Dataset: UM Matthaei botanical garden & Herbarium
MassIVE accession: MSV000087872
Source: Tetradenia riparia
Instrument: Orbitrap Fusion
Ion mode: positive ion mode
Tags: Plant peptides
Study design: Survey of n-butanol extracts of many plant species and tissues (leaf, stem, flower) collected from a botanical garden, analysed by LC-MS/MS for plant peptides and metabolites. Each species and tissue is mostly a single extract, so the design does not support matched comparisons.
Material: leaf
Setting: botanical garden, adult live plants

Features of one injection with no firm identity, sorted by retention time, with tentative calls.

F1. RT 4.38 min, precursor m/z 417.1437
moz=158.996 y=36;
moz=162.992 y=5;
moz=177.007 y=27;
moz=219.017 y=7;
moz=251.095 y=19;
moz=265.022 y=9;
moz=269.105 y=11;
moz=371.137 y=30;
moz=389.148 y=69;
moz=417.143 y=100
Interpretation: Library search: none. Tentative formulas, best first: C16H25N4O7S+ (80% of fragment height). Losses from the precursor: CO to 389.148, CH2O2 to 371.137.

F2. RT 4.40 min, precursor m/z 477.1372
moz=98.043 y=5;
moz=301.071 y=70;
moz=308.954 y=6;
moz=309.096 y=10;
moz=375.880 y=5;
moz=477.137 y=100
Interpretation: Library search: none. Tentative formulas, best first: C21H26NaO11+ (63% of fragment height).

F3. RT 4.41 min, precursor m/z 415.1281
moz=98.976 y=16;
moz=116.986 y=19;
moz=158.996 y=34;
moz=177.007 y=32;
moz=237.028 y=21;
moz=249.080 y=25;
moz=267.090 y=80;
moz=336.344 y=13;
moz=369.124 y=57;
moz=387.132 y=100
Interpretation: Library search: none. Tentative formulas, best first: C16H23N4O7S+ (78% of fragment height). Losses from the precursor: CO to 387.132, CH2O2 to 369.124.

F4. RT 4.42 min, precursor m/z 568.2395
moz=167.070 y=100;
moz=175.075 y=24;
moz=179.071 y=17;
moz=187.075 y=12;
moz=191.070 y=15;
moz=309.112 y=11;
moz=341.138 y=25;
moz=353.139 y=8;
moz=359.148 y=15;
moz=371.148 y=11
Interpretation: [M+NH4]+ of C27H34O12; a weak lead is Scorzonoside, COc1cc(C2Oc3c(OC)cc(C=CCO)cc3C2CO)cc(OC)c1OC1OC(CO)C(O)C(O)C1O or something close to it. Confidence 0.52.
Peaks: 167.070 C9H11O3+; 175.075 C11H11O2+; 179.071 C10H11O3+; 187.075 C12H11O2+; 191.070 C11H11O3+; 309.112 C19H17O4+; 341.138 C20H21O5+; 359.148 C20H23O6+; 371.148 C21H23O6+
Possible structures for C27H34O12 [M+NH4]+ (probability): Scorzonoside, COc1cc(C2Oc3c(OC)cc(C=CCO)cc3C2CO)cc(OC)c1OC1OC(CO)C(O)C(O)C1O, p=0.13; COc1cc(C2Oc3c(OC)cc(C=CCO)cc3C2COC2OC(CO)C(O)C(O)C2O)cc(OC)c1O, p=0.04; none of these, p=0.83

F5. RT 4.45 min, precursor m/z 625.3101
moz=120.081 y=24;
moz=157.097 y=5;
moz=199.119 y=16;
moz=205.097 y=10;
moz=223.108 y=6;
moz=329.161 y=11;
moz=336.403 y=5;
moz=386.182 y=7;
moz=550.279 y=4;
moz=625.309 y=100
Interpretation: Best ion formula, uncertain: C30H41N8O7+. Confidence 0.51.
Peaks: 120.081 C8H10N+; 157.097 C7H13N2O2+; 199.119 C8H15N4O2+; 205.097 C11H13N2O2+; 223.108 C11H15N2O3+; 386.182 C19H24N5O4+; 550.279 C28H36N7O5+ loss of C2H5NO2; 625.309 precursor

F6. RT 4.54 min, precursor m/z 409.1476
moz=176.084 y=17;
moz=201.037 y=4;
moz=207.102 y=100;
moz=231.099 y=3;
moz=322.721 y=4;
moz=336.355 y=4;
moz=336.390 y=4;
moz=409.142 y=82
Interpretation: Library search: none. Tentative formulas, best first: C18H26NaO9+ (70% of fragment height).

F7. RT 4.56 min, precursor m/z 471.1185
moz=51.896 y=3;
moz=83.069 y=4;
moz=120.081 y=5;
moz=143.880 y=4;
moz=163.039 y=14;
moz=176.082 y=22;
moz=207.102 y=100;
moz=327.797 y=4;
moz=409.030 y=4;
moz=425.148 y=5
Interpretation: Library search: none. Tentative formulas, best first: C26H19N2O7+ (60% of fragment height). Small ions: 120.081 C8H10N+.

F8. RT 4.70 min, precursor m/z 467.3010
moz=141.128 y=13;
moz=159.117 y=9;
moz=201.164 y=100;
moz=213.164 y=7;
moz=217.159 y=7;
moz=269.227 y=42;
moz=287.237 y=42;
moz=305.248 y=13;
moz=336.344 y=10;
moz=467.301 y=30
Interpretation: Best ion formula, uncertain: C26H43O7+. Confidence 0.63.
Peaks: 141.128 C9H17O+; 159.117 C12H15+; 201.164 C15H21+; 213.164 C16H21+; 217.159 C15H21O+; 269.227 C20H29+; 287.237 C20H31O+; 305.248 C20H33O2+; 467.301 precursor

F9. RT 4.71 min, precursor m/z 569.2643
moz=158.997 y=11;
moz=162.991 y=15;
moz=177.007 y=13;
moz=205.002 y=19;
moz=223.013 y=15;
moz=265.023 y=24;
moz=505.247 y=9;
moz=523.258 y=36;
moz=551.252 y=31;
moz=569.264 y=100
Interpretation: Best ion formula, uncertain: C34H37N2O6+. Confidence 0.60.
Peaks: 523.258 C33H35N2O4+ loss of CH2O2; 551.252 C34H35N2O5+ loss of H2O; 569.264 precursor
Possible structures for C34H36N2O6 [M+H]+ (probability): Pseudomorphine, CN1CCC23c4c5cc(-c6cc7c8c(c6O)OC6C(O)C=CC9C(C7)N(C)CCC896)c(O)c4OC2C(O)C=CC3C1C5, p=0.34; none of these, p=0.66

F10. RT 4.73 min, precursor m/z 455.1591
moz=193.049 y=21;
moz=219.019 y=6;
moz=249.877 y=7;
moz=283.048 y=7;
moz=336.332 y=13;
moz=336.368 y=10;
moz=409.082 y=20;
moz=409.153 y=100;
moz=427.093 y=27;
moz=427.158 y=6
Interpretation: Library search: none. Tentative formulas, best first: C27H23N2O5+ (42% of fragment height). Losses from the precursor: CH2O2 to 409.153.

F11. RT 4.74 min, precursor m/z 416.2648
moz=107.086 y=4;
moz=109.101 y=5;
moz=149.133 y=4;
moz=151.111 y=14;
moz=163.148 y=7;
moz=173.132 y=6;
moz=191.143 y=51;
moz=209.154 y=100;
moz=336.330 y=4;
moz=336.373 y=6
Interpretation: Likely formula C21H34O7 ([M+NH4]+, ion C21H38NO7+). Confidence 0.86.
Peaks: 107.086 C8H11+; 109.101 C8H13+; 149.133 C11H17+; 151.111 C10H15O+; 163.148 C12H19+; 173.132 C13H17+; 191.143 C13H19O+; 209.154 C13H21O2+

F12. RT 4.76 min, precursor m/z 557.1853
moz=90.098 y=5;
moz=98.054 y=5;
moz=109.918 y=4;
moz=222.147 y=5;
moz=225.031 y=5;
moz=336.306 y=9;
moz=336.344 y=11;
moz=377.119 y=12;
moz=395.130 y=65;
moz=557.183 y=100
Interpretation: Best ion formula, uncertain: C23H34NaO14+. Confidence 0.51.
Peaks: 377.119 C17H22NaO8+; 395.130 C17H24NaO9+; 557.183 precursor

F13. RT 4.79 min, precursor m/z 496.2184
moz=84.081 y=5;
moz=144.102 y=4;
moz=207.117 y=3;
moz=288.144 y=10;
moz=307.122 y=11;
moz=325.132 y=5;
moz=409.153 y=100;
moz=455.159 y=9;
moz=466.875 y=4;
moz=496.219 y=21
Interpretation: Likely formula C24H33NO10 ([M+H]+, ion C24H34NO10+). A better scan would help confirm this. Confidence 0.80.
Peaks: 84.081 C5H10N+; 144.102 C7H14NO2+; 288.144 C13H22NO6+; 409.153 C23H23NO6+•; 496.219 precursor

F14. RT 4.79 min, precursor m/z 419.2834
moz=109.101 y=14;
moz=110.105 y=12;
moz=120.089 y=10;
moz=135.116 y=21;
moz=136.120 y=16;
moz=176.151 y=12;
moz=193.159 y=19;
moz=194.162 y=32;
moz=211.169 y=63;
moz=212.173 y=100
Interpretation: Best ion formula, uncertain: C21H40NO7+. The selected precursor is its M+1 isotope peak.

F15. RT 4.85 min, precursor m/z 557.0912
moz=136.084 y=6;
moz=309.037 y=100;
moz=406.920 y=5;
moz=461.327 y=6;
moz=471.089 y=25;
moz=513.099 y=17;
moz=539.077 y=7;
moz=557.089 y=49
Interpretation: [M+Na]+ of C24H22O14; probably Luteolin 7-O-(6''-malonylglucoside), O=C(O)CC(=O)OCC1OC(Oc2cc(O)c3c(=O)cc(-c4ccc(O)c(O)c4)oc3c2)C(O)C(O)C1O or a near isomer. Confidence 0.83.
Peaks: 309.037 C15H10NaO6+; 471.089 C21H20NaO11+ loss of C3H2O3; 513.099 C23H22NaO12+ loss of CO2; 557.089 precursor
Possible structures for C24H22O14 [M+Na]+ (probability): Luteolin 7-O-(6''-malonylglucoside), O=C(O)CC(=O)OCC1OC(Oc2cc(O)c3c(=O)cc(-c4ccc(O)c(O)c4)oc3c2)C(O)C(O)C1O, p=0.19; none of these, p=0.81

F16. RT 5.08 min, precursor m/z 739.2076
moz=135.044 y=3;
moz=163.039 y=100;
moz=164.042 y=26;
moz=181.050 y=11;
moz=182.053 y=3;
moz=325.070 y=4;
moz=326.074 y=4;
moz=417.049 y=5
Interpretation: Likely formula C36H32O16 ([M+NH4]+, ion C36H36NO16+). The selected precursor is its M+1 isotope peak. Confidence 0.88.

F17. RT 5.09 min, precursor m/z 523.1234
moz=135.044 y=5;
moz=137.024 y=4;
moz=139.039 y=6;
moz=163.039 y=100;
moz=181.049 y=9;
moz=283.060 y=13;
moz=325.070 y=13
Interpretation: Likely formula C27H22O11 ([M+H]+, ion C27H23O11+). Confidence 0.80.
Peaks: 135.044 C8H7O2+; 139.039 C7H7O3+; 163.039 C9H7O3+; 181.049 C9H9O4+; 283.060 C16H11O5+; 325.070 C18H13O6+

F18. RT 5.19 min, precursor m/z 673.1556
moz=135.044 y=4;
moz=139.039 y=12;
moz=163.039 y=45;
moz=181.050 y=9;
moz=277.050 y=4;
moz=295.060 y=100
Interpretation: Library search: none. Tentative formulas, best first: C35H29O14+ (91% of fragment height). The first would be C35H28O14 as [M+H]+. Assuming C35H29O14+: peaks explained: 295.060 C17H11O5+, 277.050 C17H9O4+, 181.050 C9H9O4+, 163.039 C9H7O3+, 139.039 C7H7O3+, 135.044 C8H7O2+.

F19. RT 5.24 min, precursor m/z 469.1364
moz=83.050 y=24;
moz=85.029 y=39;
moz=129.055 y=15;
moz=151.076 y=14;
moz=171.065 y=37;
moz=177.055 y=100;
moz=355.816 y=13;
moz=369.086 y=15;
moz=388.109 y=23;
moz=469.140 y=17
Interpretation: Best ion formula, uncertain: C21H25O12+. A better scan would help confirm this. Confidence 0.61.
Peaks: 83.050 C5H7O+; 85.029 C4H5O2+; 129.055 C6H9O3+; 151.076 C9H11O2+; 171.065 C8H11O4+; 177.055 C10H9O3+

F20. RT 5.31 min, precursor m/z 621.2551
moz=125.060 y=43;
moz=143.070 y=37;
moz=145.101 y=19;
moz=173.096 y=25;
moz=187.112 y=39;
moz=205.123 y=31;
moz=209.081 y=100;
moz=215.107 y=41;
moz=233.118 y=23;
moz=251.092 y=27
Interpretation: Best ion formula, uncertain: C31H41O13+. Confidence 0.51.
Peaks: 125.060 C7H9O2+; 143.070 C7H11O3+; 145.101 C11H13+; 173.096 C12H13O+; 187.112 C13H15O+; 205.123 C13H17O2+; 209.081 C11H13O4+; 215.107 C14H15O2+; 233.118 C14H17O3+; 251.092 C13H15O5+

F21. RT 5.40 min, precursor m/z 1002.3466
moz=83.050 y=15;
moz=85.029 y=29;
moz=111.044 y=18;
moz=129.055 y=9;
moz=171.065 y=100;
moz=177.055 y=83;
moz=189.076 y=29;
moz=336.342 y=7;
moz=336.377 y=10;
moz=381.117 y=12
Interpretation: Best ion formula, uncertain: C44H60NO25+. Confidence 0.71.
Peaks: 83.050 C5H7O+; 85.029 C4H5O2+; 111.044 C6H7O2+; 129.055 C6H9O3+; 171.065 C8H11O4+; 177.055 C10H9O3+; 189.076 C8H13O5+; 381.117 C18H21O9+

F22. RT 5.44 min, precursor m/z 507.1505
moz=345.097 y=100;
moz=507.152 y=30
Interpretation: Best ion formula, uncertain: C24H27O12+. Confidence 0.68.
Peaks: 345.097 C18H17O7+; 507.152 precursor
Possible structures for C24H26O12 [M+H]+ (probability): COc1cc(O)c2c(=O)cc(-c3cc(OC)c(OC4OC(CO)C(O)C(O)C4O)c(OC)c3)oc2c1, p=0.12; COc1cc2oc(-c3ccc(OC4OC(CO)C(O)C(O)C4O)cc3)c(OC)c(=O)c2c(O)c1OC, p=0.04; Lethedoside c, COc1cc(OC2OC(CO)C(O)C(O)C2O)c2c(=O)cc(-c3cc(O)c(OC)c(OC)c3)oc2c1, p=0.04; COc1cc(O)c2c(=O)c(OC)c(-c3ccc(OC)c(OC4OC(CO)C(O)C(O)C4O)c3)oc2c1, p=0.03; none of these, p=0.77

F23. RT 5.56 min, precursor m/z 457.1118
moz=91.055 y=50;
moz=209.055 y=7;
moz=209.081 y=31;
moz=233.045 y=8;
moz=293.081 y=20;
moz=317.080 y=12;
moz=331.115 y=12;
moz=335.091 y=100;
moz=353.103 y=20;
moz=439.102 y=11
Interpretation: Best ion formula, uncertain: C23H21O10+. Confidence 0.51.
Peaks: 91.055 C7H7+; 209.081 C11H13O4+; 233.045 C12H9O5+; 293.081 C18H13O4+; 317.080 C20H13O4+; 335.091 C20H15O5+; 353.103 C20H17O6+; 439.102 C23H19O9+ loss of H2O

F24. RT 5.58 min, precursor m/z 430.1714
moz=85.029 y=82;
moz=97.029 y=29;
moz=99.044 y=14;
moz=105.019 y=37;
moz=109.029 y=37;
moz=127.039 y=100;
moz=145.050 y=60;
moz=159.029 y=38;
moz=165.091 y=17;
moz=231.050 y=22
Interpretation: [M+NH4]+ of C19H24O10; a weak lead is C=CCc1ccc(OC2OC(COC(=O)CC(=O)O)C(O)C(O)C2O)c(OC)c1 or something close to it. Confidence 0.50.
Peaks: 85.029 C4H5O2+; 97.029 C5H5O2+; 99.044 C5H7O2+; 105.019 C3H5O4+; 109.029 C6H5O2+; 127.039 C6H7O3+; 145.050 C6H9O4+; 159.029 C6H7O5+; 165.091 C10H13O2+; 231.050 C9H11O7+
Possible structures for C19H24O10 [M+NH4]+ (probability): C=CCc1ccc(OC2OC(COC(=O)CC(=O)O)C(O)C(O)C2O)c(OC)c1, p=0.26; none of these, p=0.74

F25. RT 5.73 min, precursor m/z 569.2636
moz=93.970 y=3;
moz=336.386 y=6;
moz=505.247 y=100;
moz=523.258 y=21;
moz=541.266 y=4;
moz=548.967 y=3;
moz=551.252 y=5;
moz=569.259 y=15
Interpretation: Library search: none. No formula scored well. Losses from the precursor: CH2O2 to 523.258, CH2O2 + H2O to 505.247.

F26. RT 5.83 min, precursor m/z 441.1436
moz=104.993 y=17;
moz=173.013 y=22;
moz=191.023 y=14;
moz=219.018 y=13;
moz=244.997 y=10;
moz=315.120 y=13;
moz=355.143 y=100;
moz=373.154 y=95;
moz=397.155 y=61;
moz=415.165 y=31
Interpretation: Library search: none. Tentative formulas, best first: C17H31O9P2+ (72% of fragment height); C18H25N4O7S+ (77% of fragment height). The first would be C17H30O9P2 as [M+H]+. Assuming C17H31O9P2+: fragment formulas: 397.155 C16H31O7P2+, 355.143 C14H29O6P2+, 244.997 C5H11O7P2+, 219.018 C4H13O6P2+, 191.023 C3H13O5P2+, 173.013 C3H11O4P2+. Losses from the precursor: CO2 to 397.155, C3H2O3 to 355.143.

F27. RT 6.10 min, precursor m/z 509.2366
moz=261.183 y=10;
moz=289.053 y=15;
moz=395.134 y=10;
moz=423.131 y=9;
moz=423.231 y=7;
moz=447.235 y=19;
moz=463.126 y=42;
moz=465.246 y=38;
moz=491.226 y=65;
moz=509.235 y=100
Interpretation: Likely formula C24H38O10 ([M+Na]+, ion C24H38NaO10+). Confidence 0.72.
Peaks: 261.183 C15H26NaO2+; 289.053 C9H14NaO9+; 447.235 C23H36NaO7+ loss of CH2O3; 465.246 C23H38NaO8+ loss of CO2; 491.226 C24H36NaO9+ loss of H2O; 509.235 precursor

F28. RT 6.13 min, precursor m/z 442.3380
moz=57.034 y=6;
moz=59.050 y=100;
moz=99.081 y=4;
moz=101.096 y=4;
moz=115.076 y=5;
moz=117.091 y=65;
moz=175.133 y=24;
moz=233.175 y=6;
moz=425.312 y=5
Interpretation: [M+NH4]+ of C21H44O8, probably PPG (7), CC(O)COC(C)COC(C)COC(C)COC(C)COC(C)COC(C)CO. Likely class: Organooxygen compounds. Confidence 0.86.
Peaks: 57.034 C3H5O+; 59.050 C3H7O+; 115.076 C6H11O2+; 117.091 C6H13O2+; 175.133 C9H19O3+; 233.175 C12H25O4+; 425.312 C21H45O8+ loss of NH3
Possible structures for C21H44O8 [M+NH4]+ (probability): PPG (7), CC(O)COC(C)COC(C)COC(C)COC(C)COC(C)COC(C)CO, p=0.86; CC(O)COCC(C)OCC(C)OCC(C)OCC(C)OCC(C)OCC(C)O, p=0.03; none of these, p=0.11

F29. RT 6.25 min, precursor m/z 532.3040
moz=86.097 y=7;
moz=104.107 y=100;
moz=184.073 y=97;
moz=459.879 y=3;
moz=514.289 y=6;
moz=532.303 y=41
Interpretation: Probably PC 18:3, C26H46NO8P, as [M+H]+. Confidence 0.74.
Peaks: 86.097 C5H12N+; 104.107 C5H14NO+; 184.073 C5H15NO4P+; 532.303 precursor

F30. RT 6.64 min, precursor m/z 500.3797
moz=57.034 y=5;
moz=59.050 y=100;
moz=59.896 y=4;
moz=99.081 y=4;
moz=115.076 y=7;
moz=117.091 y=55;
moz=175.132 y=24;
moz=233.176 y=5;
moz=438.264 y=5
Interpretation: [M+NH4]+ of C24H50O9, probably PPG (8), CC(O)COC(C)COC(C)COC(C)COC(C)COC(C)COC(C)COC(C)CO. Confidence 0.72.
Peaks: 57.034 C3H5O+; 59.050 C3H7O+; 99.081 C6H11O+; 115.076 C6H11O2+; 117.091 C6H13O2+; 175.132 C9H19O3+; 233.176 C12H25O4+
Possible structures for C24H50O9 [M+NH4]+ (probability): PPG (8), CC(O)COC(C)COC(C)COC(C)COC(C)COC(C)COC(C)COC(C)CO, p=0.72; CC(O)COC(C)COC(C)COC(C)COCC(C)OCC(C)OCC(C)OCC(C)O, p=0.06; none of these, p=0.22

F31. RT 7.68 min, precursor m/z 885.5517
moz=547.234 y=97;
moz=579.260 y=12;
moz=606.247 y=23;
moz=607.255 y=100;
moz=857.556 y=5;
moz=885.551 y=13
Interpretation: [M+H]+ of C55H72N4O6; a weak lead is Pheophytin-b, C=Cc1c(C)c2cc3nc(c4c5[nH]c(cc6nc(cc1[nH]2)C(C=O)=C6CC)c(C)c5C(=O)C4C(=O)OC)C(CCC(=O)OCC=C(C)CCCC(C)CCCC(C)CCCC(C)C)C3C or something close to it. Confidence 0.67.
Peaks: 547.234 C33H31N4O4+; 579.260 C34H35N4O5+; 606.247 C35H34N4O6+•; 607.255 C35H35N4O6+; 857.556 C54H73N4O5+ loss of CO; 885.551 precursor
Possible structures for C55H72N4O6 [M+H]+ (probability): Pheophytin-b, C=Cc1c(C)c2cc3nc(c4c5[nH]c(cc6nc(cc1[nH]2)C(C=O)=C6CC)c(C)c5C(=O)C4C(=O)OC)C(CCC(=O)OCC=C(C)CCCC(C)CCCC(C)CCCC(C)C)C3C, p=0.67; none of these, p=0.33

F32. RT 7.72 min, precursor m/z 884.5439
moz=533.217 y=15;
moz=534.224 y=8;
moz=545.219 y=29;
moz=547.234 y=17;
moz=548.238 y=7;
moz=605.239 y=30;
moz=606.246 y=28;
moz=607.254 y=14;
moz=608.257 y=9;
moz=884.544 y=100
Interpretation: Best ion formula, uncertain: C55H71N4O6+. The selected precursor is its M+1 isotope peak. Confidence 0.69.

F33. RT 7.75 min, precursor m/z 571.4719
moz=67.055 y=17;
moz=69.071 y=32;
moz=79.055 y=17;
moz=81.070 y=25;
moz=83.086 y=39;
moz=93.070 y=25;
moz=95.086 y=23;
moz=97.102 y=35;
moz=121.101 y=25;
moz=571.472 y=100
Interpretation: Best ion formula, uncertain: C37H63O4+.
Peaks: 67.055 C5H7+; 69.071 C5H9+; 79.055 C6H7+; 81.070 C6H9+; 83.086 C6H11+; 93.070 C7H9+; 95.086 C7H11+; 97.102 C7H13+; 121.101 C9H13+; 571.472 precursor

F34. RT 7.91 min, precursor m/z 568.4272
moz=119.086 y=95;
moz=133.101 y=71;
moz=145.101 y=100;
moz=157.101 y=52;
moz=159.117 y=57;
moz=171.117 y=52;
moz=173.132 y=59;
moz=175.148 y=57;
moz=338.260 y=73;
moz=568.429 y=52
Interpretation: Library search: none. Tentative formulas, best first: C36H59NO2P+ (100% of fragment height). Small ions: 173.132 C13H17+, 171.117 C13H15+, 159.117 C12H15+, 157.101 C12H13+, 145.101 C11H13+, 133.101 C10H13+, 119.086 C9H11+.
